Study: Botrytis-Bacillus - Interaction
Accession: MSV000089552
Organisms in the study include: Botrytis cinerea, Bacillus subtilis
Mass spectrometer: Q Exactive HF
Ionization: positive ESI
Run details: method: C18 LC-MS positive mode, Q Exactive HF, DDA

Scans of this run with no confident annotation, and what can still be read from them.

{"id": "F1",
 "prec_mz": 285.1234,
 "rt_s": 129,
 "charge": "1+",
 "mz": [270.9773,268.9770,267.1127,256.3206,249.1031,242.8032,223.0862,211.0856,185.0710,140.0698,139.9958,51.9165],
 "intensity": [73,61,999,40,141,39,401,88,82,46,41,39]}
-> Tentatively Fusarindole D, O=C(CCC(O)CO)c1nccc2c1[nH]c1ccccc12 or a related isomer (C16H16N2O3, [M+H]+). Class: Harmala alkaloids. (p = 0.51).
Peak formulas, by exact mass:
  m/z 267.1127 C16H15N2O2+ (loss of H2O)
  m/z 249.1031 C16H13N2O+ (loss of 2 H2O)
  m/z 223.0862 C14H11N2O+ (loss of C2H6O2)
  m/z 185.0710 C11H9N2O+
Possible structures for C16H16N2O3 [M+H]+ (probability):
  Fusarindole D, O=C(CCC(O)CO)c1nccc2c1[nH]c1ccccc12 0.31
  Fusarindole E, O=C(c1nccc2c1[nH]c1ccccc12)C(O)CCCO 0.08
  CC(O)C(O)CC(=O)c1nccc2c1[nH]c1ccccc12 (in silico) 0.03
  none of these 0.58

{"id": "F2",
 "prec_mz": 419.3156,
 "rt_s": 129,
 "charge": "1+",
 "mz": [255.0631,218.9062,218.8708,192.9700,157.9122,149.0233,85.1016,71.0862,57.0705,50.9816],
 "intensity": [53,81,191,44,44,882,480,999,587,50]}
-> C26H43O4+; most likely C26H42O4 as [M+H]+. No structure assigned. Class: Benzene and substituted derivatives. (p = 0.96).
Peak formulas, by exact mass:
  m/z 149.0233 C8H5O3+
  m/z 85.1016 C6H13+
  m/z 71.0862 C5H11+
  m/z 57.0705 C4H9+
Possible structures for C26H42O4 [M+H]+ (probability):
  Diisononyl phthalate, CC(C)CCCCCCOC(=O)c1ccccc1C(=O)OCCCCCCC(C)C 0.30
  Bis(3,5,5-trimethylhexyl) phthalate, CC(CCOC(=O)c1ccccc1C(=O)OCCC(C)CC(C)(C)C)CC(C)(C)C 0.05
  bis(2,4-dimethylheptyl) benzene-1,2-dicarboxylate, CCCC(C)CC(C)COC(=O)c1ccccc1C(=O)OCC(C)CC(C)CCC 0.03
  none of these 0.62

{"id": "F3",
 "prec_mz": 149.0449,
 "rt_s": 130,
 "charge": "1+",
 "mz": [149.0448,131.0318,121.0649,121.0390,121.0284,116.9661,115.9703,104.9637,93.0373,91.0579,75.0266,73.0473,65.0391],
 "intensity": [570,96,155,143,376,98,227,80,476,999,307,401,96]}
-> No formula scored well. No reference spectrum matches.

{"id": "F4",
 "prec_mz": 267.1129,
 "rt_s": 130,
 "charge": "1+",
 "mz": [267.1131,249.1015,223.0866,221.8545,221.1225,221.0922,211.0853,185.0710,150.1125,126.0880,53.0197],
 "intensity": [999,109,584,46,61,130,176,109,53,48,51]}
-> The ion is C16H15N2O2+. This scan alone may not settle the call. (p = 0.95).
Peak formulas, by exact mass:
  m/z 267.1131 C16H15N2O2+ precursor
  m/z 223.0866 C14H11N2O+ (loss of C2H4O)
  m/z 185.0710 C11H9N2O+ (loss of C5H6O)
Possible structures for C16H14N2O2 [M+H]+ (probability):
  CC(=O)CCC(=O)c1nccc2c1[nH]c1ccccc12 (in silico) 0.05
  O=CCCCC(=O)c1nccc2c1[nH]c1ccccc12 (in silico) 0.05
  none of these 0.90

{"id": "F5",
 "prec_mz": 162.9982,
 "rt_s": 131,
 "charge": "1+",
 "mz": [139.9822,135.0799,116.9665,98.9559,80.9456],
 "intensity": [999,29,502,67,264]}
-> Reads as inorganic or metal-containing ion. (p = 0.80)

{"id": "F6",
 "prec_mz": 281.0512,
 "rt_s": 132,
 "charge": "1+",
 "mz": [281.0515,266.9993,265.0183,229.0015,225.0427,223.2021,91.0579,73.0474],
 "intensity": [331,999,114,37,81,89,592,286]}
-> Reads as siloxane background ion. (p = 0.95)

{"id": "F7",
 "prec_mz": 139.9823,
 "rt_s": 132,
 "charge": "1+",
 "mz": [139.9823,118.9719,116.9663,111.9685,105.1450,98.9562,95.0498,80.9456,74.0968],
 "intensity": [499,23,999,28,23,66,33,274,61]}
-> Reads as inorganic or metal-containing ion. (p = 0.80)

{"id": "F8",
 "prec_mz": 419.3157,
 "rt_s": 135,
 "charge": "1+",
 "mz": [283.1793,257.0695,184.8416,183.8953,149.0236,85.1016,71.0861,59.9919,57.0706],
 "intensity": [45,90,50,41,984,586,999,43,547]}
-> C26H43O4+; most likely C26H42O4 as [M+H]+. No structure assigned. Class: Benzene and substituted derivatives. (p = 0.97).
Peak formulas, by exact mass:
  m/z 149.0236 C8H5O3+
  m/z 85.1016 C6H13+
  m/z 71.0861 C5H11+
  m/z 57.0706 C4H9+
Possible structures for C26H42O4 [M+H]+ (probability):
  Diisononyl phthalate, CC(C)CCCCCCOC(=O)c1ccccc1C(=O)OCCCCCCC(C)C 0.30
  Bis(3,5,5-trimethylhexyl) phthalate, CC(CCOC(=O)c1ccccc1C(=O)OCCC(C)CC(C)(C)C)CC(C)(C)C 0.05
  bis(2,4-dimethylheptyl) benzene-1,2-dicarboxylate, CCCC(C)CC(C)COC(=O)c1ccccc1C(=O)OCC(C)CC(C)CCC 0.03
  none of these 0.62

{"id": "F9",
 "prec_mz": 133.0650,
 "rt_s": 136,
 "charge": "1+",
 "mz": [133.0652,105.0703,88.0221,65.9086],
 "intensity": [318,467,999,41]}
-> The ion is C9H9O+. This scan alone may not settle the call. Some main peaks are unassigned, so the spectrum may be mixed.

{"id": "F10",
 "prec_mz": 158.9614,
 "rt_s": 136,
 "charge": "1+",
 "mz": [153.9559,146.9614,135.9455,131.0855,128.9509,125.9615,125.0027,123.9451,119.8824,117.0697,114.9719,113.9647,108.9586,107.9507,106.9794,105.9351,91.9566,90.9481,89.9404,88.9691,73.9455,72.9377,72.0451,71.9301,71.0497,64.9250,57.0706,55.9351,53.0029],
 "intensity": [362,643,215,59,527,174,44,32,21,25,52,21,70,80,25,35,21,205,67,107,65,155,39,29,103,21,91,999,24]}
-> Reads as inorganic or metal-containing ion. (p = 0.80)

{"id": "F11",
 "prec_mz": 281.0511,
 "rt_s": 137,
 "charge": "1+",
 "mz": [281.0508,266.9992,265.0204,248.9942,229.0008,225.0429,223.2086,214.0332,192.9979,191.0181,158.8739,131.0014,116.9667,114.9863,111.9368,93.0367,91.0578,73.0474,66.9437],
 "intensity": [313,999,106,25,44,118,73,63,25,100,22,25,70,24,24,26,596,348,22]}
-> Reads as siloxane background ion. (p = 0.95)

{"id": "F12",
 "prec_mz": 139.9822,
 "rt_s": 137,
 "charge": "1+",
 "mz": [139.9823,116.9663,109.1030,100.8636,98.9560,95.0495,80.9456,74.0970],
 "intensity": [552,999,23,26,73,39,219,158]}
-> Reads as inorganic or metal-containing ion. (p = 0.80)

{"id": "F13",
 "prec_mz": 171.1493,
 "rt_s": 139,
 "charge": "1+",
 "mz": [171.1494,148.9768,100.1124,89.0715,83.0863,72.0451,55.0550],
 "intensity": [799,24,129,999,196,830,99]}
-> C9H19N2O+; most likely C9H18N2O as [M+H]+. No structure assigned. (p = 0.90).
Peak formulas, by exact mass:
  m/z 171.1494 C9H19N2O+ precursor
  m/z 100.1124 C6H14N+ (loss of C3H5NO)
  m/z 89.0715 C3H9N2O+ (loss of C6H10)
  m/z 83.0863 C6H11+ (loss of C3H8N2O)
  m/z 72.0451 C3H6NO+ (loss of C6H13N)
  m/z 55.0550 C4H7+
Possible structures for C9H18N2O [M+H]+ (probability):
  3-Cyclohexyl-1,1-dimethylurea, CN(C)C(=O)NC1CCCCC1 0.28
  none of these 0.72

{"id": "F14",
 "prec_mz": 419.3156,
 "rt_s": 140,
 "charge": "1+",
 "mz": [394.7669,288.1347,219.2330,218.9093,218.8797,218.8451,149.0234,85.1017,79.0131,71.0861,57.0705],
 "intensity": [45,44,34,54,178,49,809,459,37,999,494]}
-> C26H43O4+; most likely C26H42O4 as [M+H]+. No structure assigned. Class: Benzene and substituted derivatives. (p = 0.96).
Peak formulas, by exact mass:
  m/z 149.0234 C8H5O3+
  m/z 85.1017 C6H13+
  m/z 71.0861 C5H11+
  m/z 57.0705 C4H9+
Possible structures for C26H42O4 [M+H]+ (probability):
  Diisononyl phthalate, CC(C)CCCCCCOC(=O)c1ccccc1C(=O)OCCCCCCC(C)C 0.30
  Bis(3,5,5-trimethylhexyl) phthalate, CC(CCOC(=O)c1ccccc1C(=O)OCCC(C)CC(C)(C)C)CC(C)(C)C 0.05
  bis(2,4-dimethylheptyl) benzene-1,2-dicarboxylate, CCCC(C)CC(C)COC(=O)c1ccccc1C(=O)OCC(C)CC(C)CCC 0.03
  none of these 0.62

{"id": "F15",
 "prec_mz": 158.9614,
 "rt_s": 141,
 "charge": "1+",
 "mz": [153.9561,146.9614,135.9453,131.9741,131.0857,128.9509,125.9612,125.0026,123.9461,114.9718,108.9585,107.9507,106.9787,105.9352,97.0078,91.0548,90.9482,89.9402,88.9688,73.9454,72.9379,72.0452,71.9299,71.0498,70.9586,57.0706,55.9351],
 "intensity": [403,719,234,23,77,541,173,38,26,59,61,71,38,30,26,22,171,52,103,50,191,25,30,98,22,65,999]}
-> Reads as inorganic or metal-containing ion. (p = 0.80)
